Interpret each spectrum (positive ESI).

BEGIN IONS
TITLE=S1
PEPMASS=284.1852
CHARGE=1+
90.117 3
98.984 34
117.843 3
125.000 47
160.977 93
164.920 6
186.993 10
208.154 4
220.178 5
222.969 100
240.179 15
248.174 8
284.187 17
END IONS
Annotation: Ion formula probably C15H26NO4+. A better scan would help confirm this. Some main peaks are unassigned, so the spectrum may be mixed. Retention time: 5.9 min.

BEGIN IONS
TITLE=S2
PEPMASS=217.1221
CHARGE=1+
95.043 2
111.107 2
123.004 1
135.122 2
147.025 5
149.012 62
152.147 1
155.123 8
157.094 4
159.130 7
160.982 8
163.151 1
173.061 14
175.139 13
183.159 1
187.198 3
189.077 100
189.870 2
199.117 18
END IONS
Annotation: Ion formula C14H17O2+; adduct and structure open. A better scan would help confirm this. Some main peaks are unassigned, so the spectrum may be mixed. Retention time: 6.0 min.

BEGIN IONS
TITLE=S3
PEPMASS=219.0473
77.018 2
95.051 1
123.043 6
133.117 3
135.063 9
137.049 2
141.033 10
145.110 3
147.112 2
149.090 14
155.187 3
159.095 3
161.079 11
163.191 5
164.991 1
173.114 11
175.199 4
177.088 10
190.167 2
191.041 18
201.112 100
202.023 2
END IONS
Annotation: Ion formula C12H11O2S+; adduct and structure open. A better scan would help confirm this. Some main peaks are unassigned, so the spectrum may be mixed. Retention time: 6.0 min.

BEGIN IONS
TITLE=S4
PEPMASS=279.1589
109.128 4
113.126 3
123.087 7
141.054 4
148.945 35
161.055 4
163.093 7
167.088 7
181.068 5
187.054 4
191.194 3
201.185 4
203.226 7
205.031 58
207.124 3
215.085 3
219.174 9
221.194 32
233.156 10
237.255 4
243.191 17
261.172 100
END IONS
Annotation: Ion formula C16H23O4+; adduct and structure open. A better scan would help confirm this. Some main peaks are unassigned, so the spectrum may be mixed. Retention time: 6.1 min.

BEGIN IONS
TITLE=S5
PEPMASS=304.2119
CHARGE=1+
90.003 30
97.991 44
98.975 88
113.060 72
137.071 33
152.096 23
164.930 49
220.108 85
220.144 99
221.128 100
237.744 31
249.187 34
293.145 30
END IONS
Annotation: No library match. Formula: undetermined. By mass alone: 137.071 C7H9N2O+, 113.060 C6H9O2+. Retention time: 6.1 min.

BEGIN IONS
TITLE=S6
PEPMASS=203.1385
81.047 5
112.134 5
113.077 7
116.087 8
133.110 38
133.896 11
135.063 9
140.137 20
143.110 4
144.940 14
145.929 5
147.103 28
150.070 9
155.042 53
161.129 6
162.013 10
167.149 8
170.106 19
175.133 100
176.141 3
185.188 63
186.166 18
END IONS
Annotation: Ion formula probably C9H19N2O3+. Some main peaks are unassigned, so the spectrum may be mixed. Retention time: 6.2 min.

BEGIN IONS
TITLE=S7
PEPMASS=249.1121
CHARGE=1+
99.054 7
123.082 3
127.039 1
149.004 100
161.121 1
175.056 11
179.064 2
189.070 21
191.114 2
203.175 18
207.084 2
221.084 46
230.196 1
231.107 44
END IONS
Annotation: Ion formula C14H17O4+; adduct and structure open. A better scan would help confirm this. Some main peaks are unassigned, so the spectrum may be mixed. Retention time: 6.2 min.

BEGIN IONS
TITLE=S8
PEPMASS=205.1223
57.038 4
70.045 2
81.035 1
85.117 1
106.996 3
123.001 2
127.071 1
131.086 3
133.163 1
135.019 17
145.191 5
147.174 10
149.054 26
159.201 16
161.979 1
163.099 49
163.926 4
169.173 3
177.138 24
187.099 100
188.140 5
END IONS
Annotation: Ion formula C13H17O2+; adduct and structure open. A better scan would help confirm this. Some main peaks are unassigned, so the spectrum may be mixed. Retention time: 6.2 min.

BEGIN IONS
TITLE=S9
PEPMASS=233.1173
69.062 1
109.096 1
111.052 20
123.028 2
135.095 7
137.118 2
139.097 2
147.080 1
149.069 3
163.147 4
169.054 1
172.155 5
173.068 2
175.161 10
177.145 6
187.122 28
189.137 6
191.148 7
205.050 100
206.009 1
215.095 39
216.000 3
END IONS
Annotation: Ion formula C14H17O3+; adduct and structure open. A better scan would help confirm this. Some main peaks are unassigned, so the spectrum may be mixed. Retention time: 6.3 min.

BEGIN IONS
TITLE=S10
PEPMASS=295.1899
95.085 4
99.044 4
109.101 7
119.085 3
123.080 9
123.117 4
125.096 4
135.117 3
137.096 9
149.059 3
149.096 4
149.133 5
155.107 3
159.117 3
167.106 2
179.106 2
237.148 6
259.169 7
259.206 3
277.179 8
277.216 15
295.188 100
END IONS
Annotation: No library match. Formula: undetermined. Losses from the precursor: H2O to 277.179, 2 H2O to 259.169, C6H10O4 to 149.133. By mass alone: 137.096 C9H13O+, 123.080 C8H11O+, 109.101 C8H13+. Retention time: 6.3 min.

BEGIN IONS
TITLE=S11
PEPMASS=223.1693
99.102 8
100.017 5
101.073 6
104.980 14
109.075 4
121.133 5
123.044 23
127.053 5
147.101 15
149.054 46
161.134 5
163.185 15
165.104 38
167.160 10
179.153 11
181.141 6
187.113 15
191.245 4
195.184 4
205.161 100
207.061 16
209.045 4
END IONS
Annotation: Ion formula C14H23O2+; adduct and structure open. A better scan would help confirm this. Some main peaks are unassigned, so the spectrum may be mixed. Retention time: 6.4 min.

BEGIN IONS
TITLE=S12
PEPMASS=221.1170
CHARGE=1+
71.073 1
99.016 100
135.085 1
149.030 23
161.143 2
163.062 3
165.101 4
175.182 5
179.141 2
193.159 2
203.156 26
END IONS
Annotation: Ion formula C13H17O3+; adduct and structure open. A better scan would help confirm this. Some main peaks are unassigned, so the spectrum may be mixed. Retention time: 6.5 min.

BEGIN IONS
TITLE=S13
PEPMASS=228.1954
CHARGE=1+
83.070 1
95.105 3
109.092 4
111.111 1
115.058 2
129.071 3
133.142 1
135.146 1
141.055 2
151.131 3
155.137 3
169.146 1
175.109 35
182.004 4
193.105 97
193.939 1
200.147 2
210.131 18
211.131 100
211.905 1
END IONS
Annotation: Ion formula probably C13H26NO2+. A better scan would help confirm this. Some main peaks are unassigned, so the spectrum may be mixed. Retention time: 6.9 min.

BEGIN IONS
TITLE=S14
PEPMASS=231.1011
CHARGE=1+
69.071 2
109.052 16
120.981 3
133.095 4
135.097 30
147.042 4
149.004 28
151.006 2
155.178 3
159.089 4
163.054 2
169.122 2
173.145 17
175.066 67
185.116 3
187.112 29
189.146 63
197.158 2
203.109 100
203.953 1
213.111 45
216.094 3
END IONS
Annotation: Ion formula C14H15O3+; adduct and structure open. A better scan would help confirm this. Some main peaks are unassigned, so the spectrum may be mixed. Retention time: 7.0 min.

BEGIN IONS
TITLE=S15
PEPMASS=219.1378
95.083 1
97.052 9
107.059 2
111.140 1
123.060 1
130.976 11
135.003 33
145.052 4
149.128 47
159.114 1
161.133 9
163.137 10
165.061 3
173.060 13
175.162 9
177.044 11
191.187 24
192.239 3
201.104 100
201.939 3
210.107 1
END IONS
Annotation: Ion formula C14H19O2+; adduct and structure open. A better scan would help confirm this. Some main peaks are unassigned, so the spectrum may be mixed. Retention time: 7.0 min.

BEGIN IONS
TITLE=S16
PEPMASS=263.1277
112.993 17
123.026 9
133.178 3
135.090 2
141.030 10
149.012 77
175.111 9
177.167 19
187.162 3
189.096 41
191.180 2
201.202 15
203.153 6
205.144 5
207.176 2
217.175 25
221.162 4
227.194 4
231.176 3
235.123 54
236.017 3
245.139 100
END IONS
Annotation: Ion formula C15H19O4+; adduct and structure open. A better scan would help confirm this. Some main peaks are unassigned, so the spectrum may be mixed. Retention time: 7.1 min.

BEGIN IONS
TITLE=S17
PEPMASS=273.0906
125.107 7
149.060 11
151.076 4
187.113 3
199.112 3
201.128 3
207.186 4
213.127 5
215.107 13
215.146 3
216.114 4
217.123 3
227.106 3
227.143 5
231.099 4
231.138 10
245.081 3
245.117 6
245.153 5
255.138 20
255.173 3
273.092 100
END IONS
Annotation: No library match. Formula: undetermined. By mass alone: 151.076 C9H11O2+, 125.107 C7H13N2+. Retention time: 7.1 min.

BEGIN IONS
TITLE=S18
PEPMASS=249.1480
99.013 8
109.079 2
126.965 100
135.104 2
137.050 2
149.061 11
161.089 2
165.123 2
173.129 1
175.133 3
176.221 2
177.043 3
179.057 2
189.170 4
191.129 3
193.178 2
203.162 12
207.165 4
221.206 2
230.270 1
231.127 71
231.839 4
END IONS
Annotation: Ion formula C15H21O3+; adduct and structure open. A better scan would help confirm this. Some main peaks are unassigned, so the spectrum may be mixed. Retention time: 7.6 min.

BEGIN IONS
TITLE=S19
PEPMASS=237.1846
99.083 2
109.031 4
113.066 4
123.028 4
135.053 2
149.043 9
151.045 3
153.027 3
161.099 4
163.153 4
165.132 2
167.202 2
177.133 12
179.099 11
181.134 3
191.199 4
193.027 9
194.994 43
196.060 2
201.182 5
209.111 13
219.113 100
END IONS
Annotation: Ion formula probably C15H25O2+. Some main peaks are unassigned, so the spectrum may be mixed. Retention time: 7.6 min.

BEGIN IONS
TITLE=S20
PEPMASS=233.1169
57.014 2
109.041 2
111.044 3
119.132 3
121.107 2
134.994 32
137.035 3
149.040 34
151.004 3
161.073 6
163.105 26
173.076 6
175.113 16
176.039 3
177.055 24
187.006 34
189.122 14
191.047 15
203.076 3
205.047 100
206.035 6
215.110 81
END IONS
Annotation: Ion formula probably C14H17O3+. Some main peaks are unassigned, so the spectrum may be mixed. Retention time: 7.8 min.

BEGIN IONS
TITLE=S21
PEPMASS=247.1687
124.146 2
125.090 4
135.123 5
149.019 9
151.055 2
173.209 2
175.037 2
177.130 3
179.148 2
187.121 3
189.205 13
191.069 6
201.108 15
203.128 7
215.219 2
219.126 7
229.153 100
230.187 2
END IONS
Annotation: Ion formula C16H23O2+; adduct and structure open. A better scan would help confirm this. Some main peaks are unassigned, so the spectrum may be mixed. Retention time: 7.9 min.

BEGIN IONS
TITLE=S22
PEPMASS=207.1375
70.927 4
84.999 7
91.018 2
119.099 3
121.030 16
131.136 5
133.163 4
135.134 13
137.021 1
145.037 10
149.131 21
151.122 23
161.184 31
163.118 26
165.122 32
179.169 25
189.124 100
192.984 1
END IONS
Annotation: Ion formula C13H19O2+; adduct and structure open. A better scan would help confirm this. Some main peaks are unassigned, so the spectrum may be mixed. Retention time: 8.0 min.

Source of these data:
Sample origin: Homo sapiens
Acquired on: LTQ Orbitrap Velos
Method: lipidomics, positive mode
Time: 0 hours
Treatment: MERS-CoV delta16 mutant infection
Material: Calu-3 2B4 cells
Study: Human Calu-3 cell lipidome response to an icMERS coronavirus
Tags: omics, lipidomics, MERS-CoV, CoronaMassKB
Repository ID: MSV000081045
